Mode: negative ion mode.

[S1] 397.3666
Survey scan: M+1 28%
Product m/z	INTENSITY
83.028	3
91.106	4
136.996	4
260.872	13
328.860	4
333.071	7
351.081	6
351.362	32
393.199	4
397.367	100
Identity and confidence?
Ion formula probably C25H49O3-. Eluted at 270 s. Collision energy 35.

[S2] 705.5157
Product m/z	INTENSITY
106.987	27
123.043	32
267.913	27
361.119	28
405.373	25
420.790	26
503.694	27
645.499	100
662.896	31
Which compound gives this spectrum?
Tentatively the lipid PE-Cer 33:1;O2 (C35H71N2O6P, [M+CH3COO]-). Estimated probability 0.52. The spectrum may be mixed. Eluted at 282 s. Collision energy 35.
Peak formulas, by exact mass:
  645.499 C35H70N2O6P- (loss of C2H4O2)
  405.373 C27H49O2-
  123.043 C7H7O2-

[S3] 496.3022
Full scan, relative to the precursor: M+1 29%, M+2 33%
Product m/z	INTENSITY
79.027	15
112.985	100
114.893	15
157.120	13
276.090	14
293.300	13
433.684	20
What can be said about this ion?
Ion formula probably C28H41F3NO3-. This ion alone may not settle the call. Estimated probability 0.85. Eluted at 284 s. Collision energy 35.
Peak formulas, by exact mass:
  112.985 C2F3O2-

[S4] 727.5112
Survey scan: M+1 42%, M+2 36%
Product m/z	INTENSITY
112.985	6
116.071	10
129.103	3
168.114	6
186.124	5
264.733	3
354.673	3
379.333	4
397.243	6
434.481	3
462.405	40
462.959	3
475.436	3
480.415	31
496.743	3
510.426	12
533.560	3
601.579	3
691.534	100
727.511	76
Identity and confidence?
Losses from the precursor: HCl to 691.534. Eluted at 292 s. Collision energy 35.

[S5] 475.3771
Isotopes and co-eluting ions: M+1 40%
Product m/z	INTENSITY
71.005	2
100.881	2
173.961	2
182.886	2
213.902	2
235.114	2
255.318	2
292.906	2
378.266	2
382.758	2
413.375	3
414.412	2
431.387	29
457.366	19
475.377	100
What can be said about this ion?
Ion formula probably C30H51O4-. A better scan would help confirm this. Estimated probability 0.77. Eluted at 297 s. Collision energy 35.
Ranked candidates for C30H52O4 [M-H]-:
  0.07 CCC(CCC(C)C1CCC2C3C(CCC12C)C1(C)CCCCC1CC3(O)O)C(C)CC(=O)O
  0.03 CCC(CCC(C)C1CCC2C3C(O)CC4CC(O)CCC4(C)C3CCC12C)C(C)CC(=O)O
  0.90 not listed
Peak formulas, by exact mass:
  475.377 C30H51O4- precursor
  457.366 C30H49O3- (loss of H2O)
  431.387 C29H51O2- (loss of CO2)
  413.375 C29H49O- (loss of CH2O3)

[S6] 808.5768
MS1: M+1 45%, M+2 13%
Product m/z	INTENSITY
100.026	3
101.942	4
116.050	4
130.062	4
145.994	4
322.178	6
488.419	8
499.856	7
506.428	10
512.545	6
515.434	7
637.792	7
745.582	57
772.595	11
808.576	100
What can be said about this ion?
Losses from the precursor: HCl to 772.595. Eluted at 328 s. Collision energy 35.

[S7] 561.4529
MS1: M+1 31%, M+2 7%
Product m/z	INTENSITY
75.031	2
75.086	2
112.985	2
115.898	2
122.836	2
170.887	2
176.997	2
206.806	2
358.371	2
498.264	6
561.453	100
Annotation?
Ion formula probably C35H61O5-. This ion alone may not settle the call. Eluted at 331 s. Collision energy 35.

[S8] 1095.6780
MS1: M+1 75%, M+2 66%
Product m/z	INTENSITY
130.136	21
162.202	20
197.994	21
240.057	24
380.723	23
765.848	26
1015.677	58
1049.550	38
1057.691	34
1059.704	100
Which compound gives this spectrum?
Losses from the precursor: HCl to 1059.704. Eluted at 334 s. Collision energy 35.

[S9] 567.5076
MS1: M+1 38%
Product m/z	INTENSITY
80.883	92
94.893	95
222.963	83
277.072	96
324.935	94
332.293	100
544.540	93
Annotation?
Likely inorganic or metal-containing ion. Estimated probability 0.65. Eluted at 341 s. Collision energy 35.

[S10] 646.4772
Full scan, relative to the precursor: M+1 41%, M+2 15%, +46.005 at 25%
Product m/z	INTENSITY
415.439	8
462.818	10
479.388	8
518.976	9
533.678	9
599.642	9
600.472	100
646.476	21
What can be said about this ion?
Losses from the precursor: CH2O2 to 600.472. Formula candidates: C35H69NO7P-, score 0.46. Eluted at 349 s. Collision energy 35.

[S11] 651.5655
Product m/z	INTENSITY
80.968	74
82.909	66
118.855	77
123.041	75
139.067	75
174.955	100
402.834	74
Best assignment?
Likely inorganic or metal-containing ion. Estimated probability 0.65. Eluted at 352 s. Collision energy 35.

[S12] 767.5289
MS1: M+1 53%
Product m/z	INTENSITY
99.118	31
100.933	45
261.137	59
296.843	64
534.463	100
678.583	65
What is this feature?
Ion formula probably C40H77N2NaO8P-. This ion alone may not settle the call. Estimated probability 0.69. Eluted at 355 s. Collision energy 35.
Peak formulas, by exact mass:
  99.118 C7H15-

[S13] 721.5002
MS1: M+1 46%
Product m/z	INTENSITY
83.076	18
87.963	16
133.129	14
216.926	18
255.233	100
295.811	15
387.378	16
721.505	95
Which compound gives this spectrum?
Ion formula probably C38H74O10P-. Eluted at 360 s. Collision energy 35.
Peak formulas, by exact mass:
  721.505 C38H74O10P- precursor
  255.233 C16H31O2-

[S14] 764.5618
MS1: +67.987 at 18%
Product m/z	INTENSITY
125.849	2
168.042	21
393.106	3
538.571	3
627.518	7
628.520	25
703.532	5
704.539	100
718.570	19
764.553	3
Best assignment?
Probably SM 34:1;O3, C39H79N2O7P, as [M+HCOO]-. The selected precursor is its M+1 isotope peak. Estimated probability 0.72. Eluted at 363 s. Collision energy 35.

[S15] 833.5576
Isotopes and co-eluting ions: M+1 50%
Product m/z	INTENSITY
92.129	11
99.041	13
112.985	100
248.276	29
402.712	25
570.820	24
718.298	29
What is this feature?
Ion formula probably C44H82O12P-. This ion alone may not settle the call. Some main peaks are unassigned, so the spectrum may be mixed. Eluted at 365 s. Collision energy 35.

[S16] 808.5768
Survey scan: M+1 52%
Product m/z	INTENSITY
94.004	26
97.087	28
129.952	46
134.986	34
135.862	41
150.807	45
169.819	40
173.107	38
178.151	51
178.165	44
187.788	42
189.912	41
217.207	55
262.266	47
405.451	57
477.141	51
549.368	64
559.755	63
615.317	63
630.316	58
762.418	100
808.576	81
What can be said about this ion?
The ion is C42H82NO13-. This ion alone may not settle the call. Some main peaks are unassigned, so the spectrum may be mixed. Eluted at 367 s. Collision energy 35.

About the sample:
Sample origin: Homo sapiens
MS platform: Obitrap ID-X Tribrid
Material: tibial bone
Time: 834 days post-mortem
Clinical group: deceased body donor
Decomposition stage: Skeletonised
Method: HILIC, negative ESI, metabolomics
Data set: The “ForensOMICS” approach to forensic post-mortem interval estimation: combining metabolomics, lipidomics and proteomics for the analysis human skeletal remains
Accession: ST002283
